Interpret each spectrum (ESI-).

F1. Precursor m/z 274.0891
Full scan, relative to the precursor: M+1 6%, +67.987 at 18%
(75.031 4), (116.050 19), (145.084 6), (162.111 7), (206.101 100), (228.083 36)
Precursor loses CH2O2 to 228.083. Ranked ion formulas (unconfirmed): C15H16NO2S- 0.33. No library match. Elutes at 4.7 min. Collision energy 30.

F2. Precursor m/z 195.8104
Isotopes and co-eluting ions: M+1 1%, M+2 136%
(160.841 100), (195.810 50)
Likely inorganic or metal-containing ion. Confidence 0.65. Elutes at 4.7 min. Collision energy 30.

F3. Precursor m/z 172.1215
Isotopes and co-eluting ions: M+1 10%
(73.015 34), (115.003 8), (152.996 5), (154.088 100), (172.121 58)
No formula scored well. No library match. Elutes at 4.7 min. Collision energy 30.

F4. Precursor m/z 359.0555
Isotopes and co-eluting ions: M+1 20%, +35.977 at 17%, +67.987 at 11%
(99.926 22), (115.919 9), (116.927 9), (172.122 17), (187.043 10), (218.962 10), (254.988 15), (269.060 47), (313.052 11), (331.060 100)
Precursor loses CO to 331.060, CH2O2 to 313.052. No formula scored well. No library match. Elutes at 4.8 min. Collision energy 30.

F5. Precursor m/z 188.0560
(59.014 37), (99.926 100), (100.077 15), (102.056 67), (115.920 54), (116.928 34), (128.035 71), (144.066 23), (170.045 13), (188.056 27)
Ion formula C7H10NO5-; adduct and structure open. The spectrum may be mixed. Elutes at 4.9 min. Collision energy 30.

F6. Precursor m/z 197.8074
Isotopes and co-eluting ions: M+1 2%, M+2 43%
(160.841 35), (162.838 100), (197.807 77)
Likely inorganic or metal-containing ion. Confidence 0.65. Elutes at 4.6 min. Collision energy 30.

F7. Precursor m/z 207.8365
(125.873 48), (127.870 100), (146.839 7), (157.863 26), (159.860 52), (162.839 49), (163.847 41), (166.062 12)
Likely inorganic or metal-containing ion. Confidence 0.80. Elutes at 4.6 min. Collision energy 30.

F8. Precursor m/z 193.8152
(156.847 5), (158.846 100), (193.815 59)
Likely inorganic or metal-containing ion. Confidence 0.65. Elutes at 4.5 min. Collision energy 30.

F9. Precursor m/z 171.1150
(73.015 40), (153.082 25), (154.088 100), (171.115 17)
Precursor loses NH3 to 154.088. No formula scored well. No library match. Elutes at 4.9 min. Collision energy 30.

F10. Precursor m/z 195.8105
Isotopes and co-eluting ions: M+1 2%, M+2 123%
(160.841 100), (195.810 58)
Likely inorganic or metal-containing ion. Confidence 0.80. Elutes at 4.6 min. Collision energy 30.

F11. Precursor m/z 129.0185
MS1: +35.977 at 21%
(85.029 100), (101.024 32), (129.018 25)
Ion formula probably C5H5O4-. Confidence 0.72. Elutes at 4.8 min. Collision energy 30.
Assigned peaks: 85.029 = C4H5O2- (loss of CO2) | 101.024 = C4H5O3- (loss of CO) | 129.018 = C5H5O4- precursor

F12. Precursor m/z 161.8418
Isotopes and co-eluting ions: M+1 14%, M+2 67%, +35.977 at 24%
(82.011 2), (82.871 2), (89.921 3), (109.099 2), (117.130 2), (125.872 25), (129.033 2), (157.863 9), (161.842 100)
Likely inorganic or metal-containing ion. Confidence 0.65. Elutes at 4.5 min. Collision energy 30.

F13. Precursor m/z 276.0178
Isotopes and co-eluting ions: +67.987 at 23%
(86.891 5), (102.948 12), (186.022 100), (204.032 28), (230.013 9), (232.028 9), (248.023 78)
Ion formula probably C9H10NO7S-. Confidence 0.67. Elutes at 5.3 min. Collision energy 30.
Assigned peaks: 186.022 = C7H8NO3S- (loss of C2H2O4) | 204.032 = C7H10NO4S- (loss of C2O3) | 230.013 = C8H8NO5S- (loss of CH2O2) | 232.028 = C8H10NO5S- (loss of CO2) | 248.023 = C8H10NO6S- (loss of CO)

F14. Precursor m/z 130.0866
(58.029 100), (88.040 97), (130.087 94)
Ion C6H12NO2-, likely [M-H]- of C6H13NO2; structure open. Confidence 0.87. The spectrum may be mixed. Elutes at 5.1 min. Collision energy 30.
Structure candidates for C6H13NO2 [M-H]-, most likely first: Leucine, CC(C)CC(N)C(=O)O: 0.31 | 2-(propan-2-ylamino)propanoic acid, CC(C)NC(C)C(=O)O: 0.10 | other: 0.59
Assigned peaks: 58.029 = C2H4NO- (loss of C4H8O) | 88.040 = C3H6NO2- (loss of C3H6) | 130.087 = C6H12NO2- precursor

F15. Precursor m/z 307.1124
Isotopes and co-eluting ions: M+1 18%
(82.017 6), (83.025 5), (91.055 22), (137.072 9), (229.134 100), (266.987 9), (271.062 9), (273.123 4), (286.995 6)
[M-H]- of C15H20N2O3S, probably benzylpenilloic acid, CC1(C)SC(CNC(=O)Cc2ccccc2)NC1C(=O)O. Likely class: Carboxylic acids and derivatives. Confidence 0.71. Elutes at 4.5 min. Collision energy 30.
Structure candidates for C15H20N2O3S [M-H]-, most likely first: benzylpenilloic acid, CC1(C)SC(CNC(=O)Cc2ccccc2)NC1C(=O)O: 0.71 | other: 0.29
Assigned peaks: 83.025 = C3H3N2O- | 91.055 = C7H7- from *Cc1ccccc1 | 137.072 = C7H9N2O- | 229.134 = C14H17N2O- (loss of CH2O2S) | 273.123 = C15H17N2O3- (loss of H2S)

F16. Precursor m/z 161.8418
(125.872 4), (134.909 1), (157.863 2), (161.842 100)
Likely inorganic or metal-containing ion. This scan alone may not settle the call. Confidence 0.78. Elutes at 4.5 min. Collision energy 30.

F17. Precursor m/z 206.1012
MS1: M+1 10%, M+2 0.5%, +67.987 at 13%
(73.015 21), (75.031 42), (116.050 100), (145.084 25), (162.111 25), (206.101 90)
Precursor loses CO2 to 162.111. Ranked ion formulas (unconfirmed): C8H16NO5- 0.26. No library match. Elutes at 4.8 min. Collision energy 30.

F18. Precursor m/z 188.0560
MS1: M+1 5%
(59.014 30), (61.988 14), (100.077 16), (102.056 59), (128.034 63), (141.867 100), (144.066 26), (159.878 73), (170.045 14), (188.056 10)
Ion formula C7H10NO5-; adduct and structure open. Confidence 0.92. Elutes at 4.6 min. Collision energy 30.
Assigned peaks: 59.014 = C2H3O2- | 100.077 = C5H10NO- (loss of C2O4) | 102.056 = C4H8NO2- (loss of C3H2O3) | 128.034 = C5H6NO3- (loss of C2H4O2) | 144.066 = C6H10NO3- (loss of CO2) | 170.045 = C7H8NO4- (loss of H2O) | 188.056 = C7H10NO5- precursor

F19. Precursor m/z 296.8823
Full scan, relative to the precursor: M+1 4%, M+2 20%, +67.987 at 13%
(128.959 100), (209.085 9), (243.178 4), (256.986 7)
Likely inorganic or metal-containing ion. Confidence 0.65. Elutes at 5.3 min. Collision energy 30.

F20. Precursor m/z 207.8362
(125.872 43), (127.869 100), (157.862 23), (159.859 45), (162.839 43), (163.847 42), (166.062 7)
Likely inorganic or metal-containing ion. Confidence 0.80. Elutes at 4.5 min. Collision energy 30.

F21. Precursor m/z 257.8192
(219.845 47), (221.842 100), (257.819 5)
Likely inorganic or metal-containing ion. Confidence 0.80. Elutes at 4.4 min. Collision energy 30.

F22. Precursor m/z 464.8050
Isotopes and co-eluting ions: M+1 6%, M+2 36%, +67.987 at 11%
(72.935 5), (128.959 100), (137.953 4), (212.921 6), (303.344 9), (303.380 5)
Likely inorganic or metal-containing ion. This scan alone may not settle the call. Confidence 0.78. Elutes at 5.3 min. Collision energy 30.

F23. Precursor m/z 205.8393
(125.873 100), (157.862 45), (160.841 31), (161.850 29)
Likely inorganic or metal-containing ion. Confidence 0.80. Elutes at 4.5 min. Collision energy 30.

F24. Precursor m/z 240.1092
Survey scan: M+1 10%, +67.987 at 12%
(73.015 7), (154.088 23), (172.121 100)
No formula scored well. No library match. Elutes at 4.8 min. Collision energy 30.

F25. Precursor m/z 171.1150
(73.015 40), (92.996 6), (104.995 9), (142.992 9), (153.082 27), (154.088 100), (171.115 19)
Precursor loses NH3 to 154.088. No formula scored well. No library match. The spectrum may be mixed. Elutes at 4.7 min. Collision energy 30.

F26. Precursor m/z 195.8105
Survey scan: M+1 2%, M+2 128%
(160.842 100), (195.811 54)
Likely inorganic or metal-containing ion. Confidence 0.80. Elutes at 4.4 min. Collision energy 30.

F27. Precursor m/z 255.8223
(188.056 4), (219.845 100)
Likely inorganic or metal-containing ion. Confidence 0.65. Elutes at 4.7 min. Collision energy 30.

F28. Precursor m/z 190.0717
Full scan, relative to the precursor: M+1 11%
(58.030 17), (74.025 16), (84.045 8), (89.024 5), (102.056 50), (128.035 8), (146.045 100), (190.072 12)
[M-H]- of C7H13NO5; best candidate, uncertain: N-lactoylthreonine, CC(O)C(=O)NC(C(=O)O)C(C)O. Likely class: Carboxylic acids and derivatives. Confidence 0.67. Elutes at 4.5 min. Collision energy 30.
Structure candidates for C7H13NO5 [M-H]-, most likely first: N-lactoylthreonine, CC(O)C(=O)NC(C(=O)O)C(C)O: 0.67 | other: 0.33
Assigned peaks: 58.030 = C2H4NO- | 74.025 = C2H4NO2- | 84.045 = C4H6NO- | 89.024 = C3H5O3- | 102.056 = C4H8NO2- (loss of C3H4O3) | 128.035 = C5H6NO3- (loss of C2H6O2) | 146.045 = C5H8NO4- (loss of C2H4O) | 190.072 = C7H12NO5- precursor

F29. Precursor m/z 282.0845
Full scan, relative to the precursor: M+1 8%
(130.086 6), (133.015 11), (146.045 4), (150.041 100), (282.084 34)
[M-H]- of C10H13N5O5; probably Guanosine, Nc1nc2c(ncn2C2OC(CO)C(O)C2O)c(=O)[nH]1 or a near isomer. Confidence 0.78. Elutes at 5.3 min. Collision energy 30.
Structure candidates for C10H13N5O5 [M-H]-, most likely first: Guanosine, Nc1nc2c(ncn2C2OC(CO)C(O)C2O)c(=O)[nH]1: 0.32 | Nc1nc2c(ncn2C2(O)COC(CO)C2O)c(=O)[nH]1: 0.05 | other: 0.63
Assigned peaks: 146.045 = C5H8NO4- | 150.041 = C5H4N5O- | 282.084 = C10H12N5O5- precursor

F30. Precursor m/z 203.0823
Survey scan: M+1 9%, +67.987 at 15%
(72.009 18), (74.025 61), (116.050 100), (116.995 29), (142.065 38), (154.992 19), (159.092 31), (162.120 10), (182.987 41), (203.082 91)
[M-H]- of C11H12N2O2; best candidate, uncertain: Tryptophan, NC(Cc1c[nH]c2ccccc12)C(=O)O. Confidence 0.58. Elutes at 4.7 min. Collision energy 30.
Structure candidates for C11H12N2O2 [M-H]-, most likely first: Tryptophan, NC(Cc1c[nH]c2ccccc12)C(=O)O: 0.58 | other: 0.42
Assigned peaks: 72.009 = C2H2NO2- | 74.025 = C2H4NO2- | 116.050 = C8H6N- (loss of C3H5NO2) | 142.065 = C10H8N- (loss of CH3NO2) | 159.092 = C10H11N2- (loss of CO2) | 203.082 = C11H11N2O2- precursor

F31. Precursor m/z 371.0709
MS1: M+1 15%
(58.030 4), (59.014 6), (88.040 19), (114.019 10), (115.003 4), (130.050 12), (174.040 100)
Ranked ion formulas (unconfirmed): C14H15N2O10- 0.36; C18H15N2O5S- 0.12. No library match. Elutes at 5.1 min. Collision energy 30.

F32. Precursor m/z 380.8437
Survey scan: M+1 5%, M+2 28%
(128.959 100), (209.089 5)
Likely inorganic or metal-containing ion. Confidence 0.65. Elutes at 5.5 min. Collision energy 30.

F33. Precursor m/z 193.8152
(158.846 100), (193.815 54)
Likely inorganic or metal-containing ion. This scan alone may not settle the call. Confidence 0.78. Elutes at 4.6 min. Collision energy 30.

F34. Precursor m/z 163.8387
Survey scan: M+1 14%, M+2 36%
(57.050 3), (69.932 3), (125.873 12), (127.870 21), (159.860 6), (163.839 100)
Likely inorganic or metal-containing ion. Confidence 0.80. Elutes at 4.6 min. Collision energy 30.

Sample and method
Mass spectrometer: Thermo Q Exactive HF hybrid Orbitrap
Run type: pooled QC
Sample metadata: material: HEK cells; chromatography: HILIC; XBridge BEH Amide (100 x 2.1mm,2.5um)
Dataset: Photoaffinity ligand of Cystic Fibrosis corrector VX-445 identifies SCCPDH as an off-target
